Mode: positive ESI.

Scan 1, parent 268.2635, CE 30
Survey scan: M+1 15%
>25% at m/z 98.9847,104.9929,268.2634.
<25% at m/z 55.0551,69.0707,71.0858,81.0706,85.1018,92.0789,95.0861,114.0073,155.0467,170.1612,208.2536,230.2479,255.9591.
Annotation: Ion formula probably C17H34NO+. May be an in-source fragment. Much of the strong signal is not assigned to this ion. Eluted at 5.3 min.

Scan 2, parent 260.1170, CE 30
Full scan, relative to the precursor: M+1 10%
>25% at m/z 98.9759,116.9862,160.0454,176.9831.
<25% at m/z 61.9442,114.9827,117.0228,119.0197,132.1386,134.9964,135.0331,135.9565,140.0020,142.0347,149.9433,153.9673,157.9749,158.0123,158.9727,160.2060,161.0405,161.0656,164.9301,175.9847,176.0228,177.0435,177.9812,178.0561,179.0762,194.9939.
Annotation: Reads as calcium adduct ion (CaC10H22NO4+). A better scan would help confirm this. Eluted at 5.2 min.

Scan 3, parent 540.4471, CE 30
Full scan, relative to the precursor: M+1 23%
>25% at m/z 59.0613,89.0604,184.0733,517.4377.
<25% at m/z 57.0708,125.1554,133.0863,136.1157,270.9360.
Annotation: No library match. No confident formula. Fragments with one fitting formula: 133.0863 C6H13O3+, 89.0604 C4H9O2+, 59.0613 C2H7N2+, 57.0708 C4H9+. Eluted at 5.4 min.

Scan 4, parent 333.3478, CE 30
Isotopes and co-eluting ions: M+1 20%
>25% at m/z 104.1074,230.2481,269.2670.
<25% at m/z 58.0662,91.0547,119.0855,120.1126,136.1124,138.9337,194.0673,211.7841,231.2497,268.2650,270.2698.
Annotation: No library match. No confident formula. Fragments with one fitting formula: 119.0855 C9H11+, 104.1074 C5H14NO+, 91.0547 C7H7+. Eluted at 5.3 min.

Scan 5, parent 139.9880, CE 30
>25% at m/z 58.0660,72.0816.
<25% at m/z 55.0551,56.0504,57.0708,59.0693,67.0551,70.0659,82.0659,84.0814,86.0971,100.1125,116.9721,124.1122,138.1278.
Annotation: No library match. No confident formula. The spectrum may be mixed. Eluted at 5.2 min.

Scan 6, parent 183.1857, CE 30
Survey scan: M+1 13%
>25% at m/z 183.1856 [precursor].
<25% at m/z 57.0707 [C4H9+],58.0660 [C3H8N+],69.0707 [C5H9+],71.0863 [C5H11+],72.0815 [C4H10N+],72.0897,83.0861 [C6H11+],84.0815 [C5H10N+],86.0971 [C5H12N+],92.0784,98.0969 [C6H12N+],98.9758,98.9847,99.0922 [C5H11N2+],100.1126 [C6H14N+],101.0087,101.1157,113.1078 [C6H13N2+],116.9725,116.9862,119.0191,120.0203,124.1122 [C8H14N+],125.1074 [C7H13N2+],126.1280,127.1233 [C7H15N2+],134.9959,137.0295,139.9879,141.1385,142.0349,142.1229,160.0455,161.0658,181.1705.
Annotation: C11H23N2+; most likely C11H22N2 as [M+H]+. No structure assigned. Eluted at 5.4 min.

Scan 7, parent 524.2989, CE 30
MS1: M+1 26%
>25% at m/z 88.0399 [C3H6NO2+],92.0772,155.0106 [C3H8O5P+],339.2903 [C21H39O3+],467.0923.
Annotation: Probably LPS 18:1, C24H46NO9P, as [M+H]+. Eluted at 5.3 min.

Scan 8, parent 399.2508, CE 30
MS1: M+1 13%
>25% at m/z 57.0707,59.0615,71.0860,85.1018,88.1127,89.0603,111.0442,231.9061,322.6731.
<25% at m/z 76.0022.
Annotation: Ion formula probably C18H40O7P+. A better scan would help confirm this. Much of the strong signal is not assigned to this ion. Eluted at 5.0 min.

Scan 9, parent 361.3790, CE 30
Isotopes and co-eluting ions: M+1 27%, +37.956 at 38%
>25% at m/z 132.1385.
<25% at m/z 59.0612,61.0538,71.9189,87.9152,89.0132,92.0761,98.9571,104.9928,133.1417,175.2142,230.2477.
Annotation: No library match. No confident formula. Fragments with one fitting formula: 132.1385 C7H18NO+, 59.0612 C2H7N2+. Eluted at 5.2 min.

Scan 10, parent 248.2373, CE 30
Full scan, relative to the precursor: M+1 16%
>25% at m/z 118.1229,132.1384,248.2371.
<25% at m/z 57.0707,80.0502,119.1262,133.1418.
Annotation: Ion formula probably C17H30N+. Much of the strong signal is not assigned to this ion. Eluted at 5.3 min.

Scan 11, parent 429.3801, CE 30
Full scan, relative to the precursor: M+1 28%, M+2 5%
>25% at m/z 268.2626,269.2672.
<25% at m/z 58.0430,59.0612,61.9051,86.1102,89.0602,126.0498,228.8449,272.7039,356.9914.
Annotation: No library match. No confident formula. Fragments with one fitting formula: 89.0602 C4H9O2+, 59.0612 C2H7N2+. Eluted at 5.0 min.

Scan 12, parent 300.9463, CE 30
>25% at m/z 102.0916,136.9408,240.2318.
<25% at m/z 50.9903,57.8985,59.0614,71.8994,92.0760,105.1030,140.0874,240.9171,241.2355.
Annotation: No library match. No confident formula. The spectrum may be mixed. Eluted at 5.1 min.

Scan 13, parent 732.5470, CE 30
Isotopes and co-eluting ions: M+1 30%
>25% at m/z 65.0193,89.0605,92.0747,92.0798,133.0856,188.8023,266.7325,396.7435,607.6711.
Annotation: Tentatively CCCCCCCCCCCCOCCOCCOCCOCCOCCOCCOCCOCCOCCOCCOCCOCCO or a related isomer (C36H74O13, [M+NH4]+). Much of the strong signal is not assigned to this ion. Eluted at 5.4 min.

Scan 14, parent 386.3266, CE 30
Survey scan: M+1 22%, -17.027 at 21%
>25% at m/z 85.0292 [C4H5O2+],89.0602,94.0716,96.8950,105.0706 [C8H9+],163.0350,268.2634 [C17H34NO+].
Annotation: Ion formula probably C22H44NO4+. Eluted at 5.1 min.

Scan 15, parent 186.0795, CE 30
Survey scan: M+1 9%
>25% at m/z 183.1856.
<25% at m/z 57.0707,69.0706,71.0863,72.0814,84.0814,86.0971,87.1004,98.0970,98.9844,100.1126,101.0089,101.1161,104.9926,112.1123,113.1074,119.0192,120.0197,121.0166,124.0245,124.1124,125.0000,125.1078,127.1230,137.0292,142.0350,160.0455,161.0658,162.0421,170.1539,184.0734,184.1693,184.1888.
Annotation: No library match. No confident formula. Fragments with one fitting formula: 71.0863 C5H11+. Eluted at 4.9 min.

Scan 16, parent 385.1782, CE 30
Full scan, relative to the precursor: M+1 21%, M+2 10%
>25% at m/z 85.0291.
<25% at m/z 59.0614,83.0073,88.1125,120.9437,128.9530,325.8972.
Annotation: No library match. No confident formula. Fragments with one fitting formula: 88.1125 C5H14N+, 85.0291 C4H5O2+. Eluted at 5.3 min.

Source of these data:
Organism: Homo sapiens
Acquired on: Thermo Q Exactive Orbitrap
Run details: genotype: IFITM3 overexpression; strain: THP1; material: cultured cells; chromatography: Reversed phase; ACQUITY UPLC HSS T3 (150 x 2.1mm,1.8um); group: THP1 Oe-IFITM3
Data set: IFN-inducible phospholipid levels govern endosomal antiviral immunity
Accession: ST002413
